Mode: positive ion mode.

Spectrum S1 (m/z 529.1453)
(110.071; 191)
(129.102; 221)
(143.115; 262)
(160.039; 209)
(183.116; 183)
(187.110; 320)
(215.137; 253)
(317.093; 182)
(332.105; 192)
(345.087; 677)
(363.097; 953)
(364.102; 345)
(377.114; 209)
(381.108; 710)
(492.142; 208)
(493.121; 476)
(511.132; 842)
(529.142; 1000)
Candidate ion formulas, none certain: C25H25N2O11+ 0.26. Losses from the precursor: H2O to 511.132, 2 H2O to 493.121. Retention 239 s.

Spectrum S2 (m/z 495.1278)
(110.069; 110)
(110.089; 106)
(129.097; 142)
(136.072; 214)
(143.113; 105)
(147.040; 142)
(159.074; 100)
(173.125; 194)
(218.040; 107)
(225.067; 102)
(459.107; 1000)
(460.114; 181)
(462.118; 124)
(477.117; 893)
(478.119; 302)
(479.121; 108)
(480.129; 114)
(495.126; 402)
Best ion formula, uncertain: C26H23O10+. Retention 240 s.
Assigned peaks: 495.126 = C26H23O10+ precursor | 477.117 = C26H21O9+ (loss of H2O) | 460.114 = C26H20O8+• | 459.107 = C26H19O8+ (loss of 2 H2O) | 218.040 = C8H10O7+•

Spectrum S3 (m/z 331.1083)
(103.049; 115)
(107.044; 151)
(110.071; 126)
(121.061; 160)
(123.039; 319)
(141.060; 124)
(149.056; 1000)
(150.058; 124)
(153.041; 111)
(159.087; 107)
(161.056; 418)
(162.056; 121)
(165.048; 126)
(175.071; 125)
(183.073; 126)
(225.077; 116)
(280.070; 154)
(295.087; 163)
Losses from the precursor: 2 H2O to 295.087. By mass alone: 103.049 C3H7N2O2+. Retention 240 s.

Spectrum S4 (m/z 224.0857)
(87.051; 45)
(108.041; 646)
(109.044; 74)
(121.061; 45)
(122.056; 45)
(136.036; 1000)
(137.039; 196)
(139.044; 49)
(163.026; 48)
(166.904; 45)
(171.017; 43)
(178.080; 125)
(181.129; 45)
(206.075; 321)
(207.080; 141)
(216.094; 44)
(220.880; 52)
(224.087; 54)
Losses from the precursor: H2O to 206.075, CH2O2 to 178.080. Retention 241 s.

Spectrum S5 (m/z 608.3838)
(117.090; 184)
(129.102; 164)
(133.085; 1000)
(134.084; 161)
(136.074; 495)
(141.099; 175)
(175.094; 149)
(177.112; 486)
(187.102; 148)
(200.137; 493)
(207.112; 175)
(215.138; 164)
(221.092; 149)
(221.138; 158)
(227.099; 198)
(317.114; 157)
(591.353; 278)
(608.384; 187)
Best ion formula, uncertain: C26H58NO14+. This scan alone may not settle the call. Retention 243 s.

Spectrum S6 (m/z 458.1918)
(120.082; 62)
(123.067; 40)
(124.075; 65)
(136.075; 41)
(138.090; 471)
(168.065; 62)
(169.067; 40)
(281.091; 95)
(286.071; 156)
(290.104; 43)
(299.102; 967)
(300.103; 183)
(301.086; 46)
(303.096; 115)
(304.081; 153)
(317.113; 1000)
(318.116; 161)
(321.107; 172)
Best ion formula, uncertain: C23H28N3O7+. Retention 244 s.
Assigned peaks: 321.107 = C15H17N2O6+ | 317.113 = C16H17N2O5+ | 304.081 = C15H14NO6+ | 303.096 = C15H15N2O5+ | 301.086 = C20H13O3+ | 299.102 = C16H15N2O4+ | 286.071 = C15H12NO5+ | 281.091 = C16H13N2O3+ | 168.065 = C8H10NO3+ | 138.090 = C8H12NO+ | 136.075 = C8H10NO+ | 124.075 = C7H10NO+

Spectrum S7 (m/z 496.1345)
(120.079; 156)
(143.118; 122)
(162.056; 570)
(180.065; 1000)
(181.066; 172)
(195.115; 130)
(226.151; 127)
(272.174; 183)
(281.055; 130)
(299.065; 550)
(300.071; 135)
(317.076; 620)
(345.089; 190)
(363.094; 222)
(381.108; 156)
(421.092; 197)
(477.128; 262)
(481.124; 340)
By mass alone: 143.118 C7H15N2O+. Retention 245 s.

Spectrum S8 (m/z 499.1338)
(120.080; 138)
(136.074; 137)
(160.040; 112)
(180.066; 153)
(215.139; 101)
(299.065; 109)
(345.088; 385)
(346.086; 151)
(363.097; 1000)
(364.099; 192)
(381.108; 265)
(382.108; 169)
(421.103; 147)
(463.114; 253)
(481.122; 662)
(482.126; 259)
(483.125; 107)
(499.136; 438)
Losses from the precursor: H2O to 481.122, 2 H2O to 463.114. By mass alone: 120.080 C8H10N+. Retention 248 s.

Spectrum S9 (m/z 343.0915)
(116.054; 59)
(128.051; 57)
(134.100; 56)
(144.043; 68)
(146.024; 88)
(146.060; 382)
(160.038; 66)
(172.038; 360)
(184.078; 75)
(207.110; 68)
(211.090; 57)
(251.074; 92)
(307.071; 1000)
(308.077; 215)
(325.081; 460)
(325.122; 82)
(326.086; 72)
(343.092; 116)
Ion C17H15N2O6+, likely [M+H]+ of C17H14N2O6; structure open. Retention 248 s.
Assigned peaks: 343.092 = C17H15N2O6+ precursor | 325.081 = C17H13N2O5+ (loss of H2O) | 307.071 = C17H11N2O4+ (loss of 2 H2O) | 172.038 = C10H6NO2+ | 160.038 = C9H6NO2+ | 146.060 = C9H8NO+ | 144.043 = C9H6NO+

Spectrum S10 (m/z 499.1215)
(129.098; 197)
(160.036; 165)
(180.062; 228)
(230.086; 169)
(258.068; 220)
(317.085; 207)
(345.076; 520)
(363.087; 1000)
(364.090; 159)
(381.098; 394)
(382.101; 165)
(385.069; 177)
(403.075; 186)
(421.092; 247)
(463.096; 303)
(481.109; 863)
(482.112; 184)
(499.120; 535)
Candidate ion formulas, none certain: C23H24NaO11+ 0.33; C24H20N4NaO7+ 0.13. Losses from the precursor: H2O to 481.109. Retention 250 s.

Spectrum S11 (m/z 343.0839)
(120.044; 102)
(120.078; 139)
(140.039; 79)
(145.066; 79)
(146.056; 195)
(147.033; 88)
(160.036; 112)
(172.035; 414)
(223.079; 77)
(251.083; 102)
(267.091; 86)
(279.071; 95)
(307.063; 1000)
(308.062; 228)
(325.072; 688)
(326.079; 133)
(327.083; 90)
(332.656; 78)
Best ion formula, uncertain: C18H16ClN2O3+. Retention 250 s.
Assigned peaks: 326.079 = C18H15ClN2O2+• | 325.072 = C18H14ClN2O2+ (loss of H2O) | 307.063 = C18H12ClN2O+ (loss of 2 H2O) | 120.044 = C7H6NO+

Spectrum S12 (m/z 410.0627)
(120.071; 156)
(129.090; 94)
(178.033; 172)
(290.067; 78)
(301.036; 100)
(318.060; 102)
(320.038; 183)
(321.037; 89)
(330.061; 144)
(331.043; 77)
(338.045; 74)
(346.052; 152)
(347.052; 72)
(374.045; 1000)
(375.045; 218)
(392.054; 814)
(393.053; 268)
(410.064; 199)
Candidate ion formulas, none certain: C16H16N3O8S+ 0.17. Retention 256 s.

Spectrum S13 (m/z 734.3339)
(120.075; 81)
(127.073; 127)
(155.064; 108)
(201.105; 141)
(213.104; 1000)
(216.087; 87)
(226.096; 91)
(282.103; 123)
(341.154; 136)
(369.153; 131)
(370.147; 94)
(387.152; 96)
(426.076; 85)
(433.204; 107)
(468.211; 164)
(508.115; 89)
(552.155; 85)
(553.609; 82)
No confident match or formula. Retention 256 s.

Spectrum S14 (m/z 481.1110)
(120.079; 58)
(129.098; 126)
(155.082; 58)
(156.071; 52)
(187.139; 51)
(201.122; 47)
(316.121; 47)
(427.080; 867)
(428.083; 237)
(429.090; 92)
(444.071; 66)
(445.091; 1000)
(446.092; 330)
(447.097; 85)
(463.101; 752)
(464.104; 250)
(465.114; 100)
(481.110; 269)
Losses from the precursor: H2O to 463.101, 2 H2O to 445.091, 3 H2O to 427.080. Retention 261 s.

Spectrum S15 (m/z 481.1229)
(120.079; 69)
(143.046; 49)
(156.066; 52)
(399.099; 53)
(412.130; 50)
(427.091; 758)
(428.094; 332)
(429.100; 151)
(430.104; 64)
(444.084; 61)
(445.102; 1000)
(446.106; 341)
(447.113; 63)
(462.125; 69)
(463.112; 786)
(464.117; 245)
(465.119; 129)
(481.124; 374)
Candidate ion formulas, none certain: C21H21F3N4O4P+ 0.11. Losses from the precursor: H2O to 463.112, 2 H2O to 445.102, 3 H2O to 427.091. Retention 262 s.

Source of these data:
Source: Homo sapiens
MS platform: maXis
Preparation in this study: C18 reversed-phase LC-MS/MS, positive polarity, maXis instrument.
Material: stool
Clinical group: inflammatory bowel disease
Method: C18 LC-MS/MS, positive mode, maXis
Project: IBD Biobank Stool Samples - C18-LC-MS/MS Positive Polarity
